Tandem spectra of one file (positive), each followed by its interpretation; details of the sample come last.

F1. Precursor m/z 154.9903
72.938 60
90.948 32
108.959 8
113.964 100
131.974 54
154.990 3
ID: Reads as inorganic or metal-containing ion. Confidence 0.80. Retention time: 4 s.

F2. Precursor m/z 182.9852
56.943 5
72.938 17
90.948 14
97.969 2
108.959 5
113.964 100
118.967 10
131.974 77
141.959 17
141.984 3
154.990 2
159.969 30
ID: Reads as inorganic or metal-containing ion. Confidence 0.80. Retention time: 4 s.

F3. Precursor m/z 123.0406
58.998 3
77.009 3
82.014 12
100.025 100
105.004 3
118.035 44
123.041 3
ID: Probably not a sample metabolite as such: magnesium adduct ion, MgC4H7N2O+. Confidence 0.89. Retention time: 14 s.

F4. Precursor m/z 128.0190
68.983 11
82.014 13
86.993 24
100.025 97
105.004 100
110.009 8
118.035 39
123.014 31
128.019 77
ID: Probably not a sample metabolite as such: magnesium adduct ion, MgC3H6NO3+. Confidence 0.73. Retention time: 15 s.

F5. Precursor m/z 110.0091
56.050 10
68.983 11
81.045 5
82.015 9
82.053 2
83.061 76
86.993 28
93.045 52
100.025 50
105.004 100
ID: Probably not a sample metabolite as such: magnesium adduct ion, MgC3H4NO2+. Confidence 0.80. Retention time: 15 s.

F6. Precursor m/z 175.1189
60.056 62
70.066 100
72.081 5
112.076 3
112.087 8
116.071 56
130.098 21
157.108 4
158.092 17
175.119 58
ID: [M+H]+ of C6H14N4O2; best candidate, uncertain: Arginine, NC(N)=NCCCC(N)C(=O)O. Likely class: Carboxylic acids and derivatives. Confidence 0.70. Retention time: 16 s.
Ranked candidates for C6H14N4O2 [M+H]+: Arginine, NC(N)=NCCCC(N)C(=O)O (0.70); none of these (0.30)
Fragment ions: 175.119: C6H15N4O2+ precursor; 158.092: C6H12N3O2+ (loss of NH3); 130.098: C5H12N3O+ (loss of CH3NO); 116.071: C5H10NO2+ (loss of CH5N3); 112.087: C5H10N3+ (loss of CH5NO2); 72.081: C4H10N+; 70.066: C4H8N+

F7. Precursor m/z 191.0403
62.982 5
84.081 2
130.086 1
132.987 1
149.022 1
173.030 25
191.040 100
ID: Neutral losses: H2O to 173.030. No confident formula. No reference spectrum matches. Retention time: 17 s.

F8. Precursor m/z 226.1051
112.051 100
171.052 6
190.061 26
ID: The ion is C9H17NNaO4+. This ion alone may not settle the call. Retention time: 19 s.

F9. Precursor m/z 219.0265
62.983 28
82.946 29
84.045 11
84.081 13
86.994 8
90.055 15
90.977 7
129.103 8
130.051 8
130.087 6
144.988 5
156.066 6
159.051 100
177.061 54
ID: Small ions: 90.055 C3H8NO2+. No confident formula. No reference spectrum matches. Retention time: 19 s.

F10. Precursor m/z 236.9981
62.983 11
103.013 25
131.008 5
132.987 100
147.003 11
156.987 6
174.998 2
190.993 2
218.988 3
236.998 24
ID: Reads as inorganic or metal-containing ion. This scan alone may not settle the call. Confidence 0.78. Retention time: 20 s.

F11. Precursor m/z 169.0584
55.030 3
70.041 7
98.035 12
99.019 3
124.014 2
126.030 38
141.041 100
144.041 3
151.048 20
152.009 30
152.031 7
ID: Likely Glutamine, NC(=O)CCC(N)C(=O)O (C5H10N2O3, [M+Na]+). Likely class: Carboxylic acids and derivatives. Confidence 0.85. Retention time: 21 s.
Ranked candidates for C5H10N2O3 [M+Na]+: Glutamine, NC(=O)CCC(N)C(=O)O (0.85); none of these (0.15)
Fragment ions: 151.048: C5H8N2NaO2+ (loss of H2O)

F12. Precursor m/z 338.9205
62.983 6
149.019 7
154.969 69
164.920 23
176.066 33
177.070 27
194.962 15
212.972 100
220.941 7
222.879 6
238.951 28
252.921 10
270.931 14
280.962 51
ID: Reads as inorganic or metal-containing ion. Confidence 0.80. Retention time: 22 s.

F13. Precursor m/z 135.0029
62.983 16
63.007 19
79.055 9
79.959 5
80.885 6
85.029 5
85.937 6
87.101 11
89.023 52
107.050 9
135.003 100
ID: No confident formula. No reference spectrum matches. Retention time: 23 s.

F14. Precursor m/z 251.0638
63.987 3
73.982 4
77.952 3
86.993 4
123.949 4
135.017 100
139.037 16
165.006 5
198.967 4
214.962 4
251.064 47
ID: Tentatively deoxyuridine, O=c1ccn(C2CC(O)C(CO)O2)c(=O)[nH]1 or a related isomer (C9H12N2O5, [M+Na]+). Confidence 0.66. Retention time: 24 s.
Ranked candidates for C9H12N2O5 [M+Na]+: deoxyuridine, O=c1ccn(C2CC(O)C(CO)O2)c(=O)[nH]1 (0.48); none of these (0.52)
Fragment ions: 251.064: C9H12N2NaO5+ precursor; 139.037: C5H8NaO3+; 135.017: C4H4N2NaO2+

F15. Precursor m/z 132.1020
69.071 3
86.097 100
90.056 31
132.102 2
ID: Tentatively Leucine, CC(C)CC(N)C(=O)O or a related isomer (C6H13NO2, [M+H]+). Likely class: Carboxylic acids and derivatives. Confidence 0.55. Retention time: 25 s.
Ranked candidates for C6H13NO2 [M+H]+: Leucine, CC(C)CC(N)C(=O)O (0.55); Isoleucine, CCC(C)C(N)C(=O)O (0.06); none of these (0.39)
Fragment ions: 132.102: C6H14NO2+ precursor; 90.056: C3H8NO2+ (loss of C3H6); 86.097: C5H12N+ (loss of CH2O2)

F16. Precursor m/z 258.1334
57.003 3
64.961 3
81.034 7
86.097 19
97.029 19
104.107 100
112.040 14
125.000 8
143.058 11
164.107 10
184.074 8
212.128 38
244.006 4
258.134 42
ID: The ion is C12H20NO5+. Likely class: Carboxylic acids and derivatives. This scan alone may not settle the call. Confidence 0.97. Retention time: 26 s.
Fragment ions: 258.134: C12H20NO5+ precursor; 212.128: C11H18NO3+ (loss of CH2O2); 164.107: C10H14NO+ (loss of C2H6O4); 112.040: C5H6NO2+; 104.107: C5H14NO+; 97.029: C5H5O2+; 86.097: C5H12N+; 81.034: C5H5O+

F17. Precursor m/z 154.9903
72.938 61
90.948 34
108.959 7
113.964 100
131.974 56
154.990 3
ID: Reads as inorganic or metal-containing ion. Confidence 0.80. Retention time: 34 s.

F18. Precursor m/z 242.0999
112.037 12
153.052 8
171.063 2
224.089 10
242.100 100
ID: Likely pantothenic acid, CC(C)(CO)C(O)C(=O)NCCC(=O)O (C9H17NO5, [M+Na]+). Confidence 0.85. Retention time: 35 s.
Ranked candidates for C9H17NO5 [M+Na]+: pantothenic acid, CC(C)(CO)C(O)C(=O)NCCC(=O)O (0.85); none of these (0.15)
Fragment ions: 242.100: C9H17NNaO5+ precursor; 224.089: C9H15NNaO4+ (loss of H2O); 171.063: C6H12NaO4+ (loss of C3H5NO); 153.052: C6H10NaO3+ (loss of C3H7NO2); 112.037: C3H7NNaO2+

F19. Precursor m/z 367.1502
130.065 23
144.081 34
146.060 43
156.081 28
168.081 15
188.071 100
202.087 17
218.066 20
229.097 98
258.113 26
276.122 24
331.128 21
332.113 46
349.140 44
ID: Likely 1-beta-D-Glucopyranosyl-L-tryptophan, NC(Cc1cn(C2OC(CO)C(O)C(O)C2O)c2ccccc12)C(=O)O or a close isomer (C17H22N2O7, [M+H]+). Confidence 0.86. Retention time: 47 s.
Ranked candidates for C17H22N2O7 [M+H]+: Tryptophan 2-C-mannoside, NC(Cc1c(C2OC(CO)C(O)C(O)C2O)[nH]c2ccccc12)C(=O)O (0.30); 1-beta-D-Glucopyranosyl-L-tryptophan, NC(Cc1cn(C2OC(CO)C(O)C(O)C2O)c2ccccc12)C(=O)O (0.22); O=C(O)C1Cc2c([nH]c3ccccc23)C(C(O)C(O)C(O)C(O)CO)N1 (0.03); none of these (0.45)
Fragment ions: 349.140: C17H21N2O6+ (loss of H2O); 332.113: C17H18NO6+ (loss of H2O + NH3); 258.113: C15H16NO3+; 229.097: C13H13N2O2+; 218.066: C8H12NO6+; 202.087: C12H12NO2+; 188.071: C11H10NO2+; 168.081: C12H10N+; 156.081: C11H10N+; 146.060: C9H8NO+; 144.081: C10H10N+; 130.065: C9H8N+

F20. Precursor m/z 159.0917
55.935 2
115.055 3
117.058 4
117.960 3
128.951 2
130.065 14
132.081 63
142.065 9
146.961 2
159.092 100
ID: Likely formula C10H10N2 ([M+H]+, ion C10H11N2+). Confidence 0.81. Retention time: 52 s.
Ranked candidates for C10H10N2 [M+H]+: 1,2,3,4-tetrahydropyrrolo[2,3-b]indole, c1ccc2c3c([nH]c2c1)NCC3 (0.15); none of these (0.85)
Fragment ions: 159.092: C10H11N2+ precursor; 142.065: C10H8N+ (loss of NH3); 132.081: C9H10N+ (loss of HCN); 130.065: C9H8N+ (loss of CH3N); 115.055: C9H7+ (loss of CH4N2)

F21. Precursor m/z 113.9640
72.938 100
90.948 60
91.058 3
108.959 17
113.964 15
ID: Probably not a sample metabolite as such: iron adduct ion, FeC2H4NO+. Confidence 0.97. Retention time: 53 s.

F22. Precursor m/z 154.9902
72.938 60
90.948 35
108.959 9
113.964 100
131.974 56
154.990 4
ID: Reads as inorganic or metal-containing ion. Confidence 0.80. Retention time: 54 s.

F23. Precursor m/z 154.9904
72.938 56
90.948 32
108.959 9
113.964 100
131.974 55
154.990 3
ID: Reads as inorganic or metal-containing ion. Confidence 0.80. Retention time: 75 s.

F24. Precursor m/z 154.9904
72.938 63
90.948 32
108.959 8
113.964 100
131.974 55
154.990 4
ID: Reads as inorganic or metal-containing ion. Confidence 0.80. Retention time: 96 s.

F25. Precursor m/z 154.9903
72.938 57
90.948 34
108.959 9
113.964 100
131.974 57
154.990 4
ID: Reads as inorganic or metal-containing ion. Confidence 0.80. Retention time: 116 s.

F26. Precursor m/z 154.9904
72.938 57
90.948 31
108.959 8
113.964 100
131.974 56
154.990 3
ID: Reads as inorganic or metal-containing ion. Confidence 0.80. Retention time: 138 s.

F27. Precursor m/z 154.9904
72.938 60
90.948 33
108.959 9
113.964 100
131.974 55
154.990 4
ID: Reads as inorganic or metal-containing ion. Confidence 0.80. Retention time: 159 s.

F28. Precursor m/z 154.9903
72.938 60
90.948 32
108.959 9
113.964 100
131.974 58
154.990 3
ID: Reads as inorganic or metal-containing ion. Confidence 0.80. Retention time: 179 s.

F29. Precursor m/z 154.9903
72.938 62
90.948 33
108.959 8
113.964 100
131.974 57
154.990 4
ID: Reads as inorganic or metal-containing ion. Confidence 0.80. Retention time: 200 s.

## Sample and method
Source: Mus musculus
Acquired on: Q Exactive
Sample: method: C18 RP UHPLC, Q Exactive, positive mode; material: blood serum; treatment: LCMV infection (lymphocytic choriomeningitis virus); extract: 80% methanol
Project: Lab Serum Samples 11122019
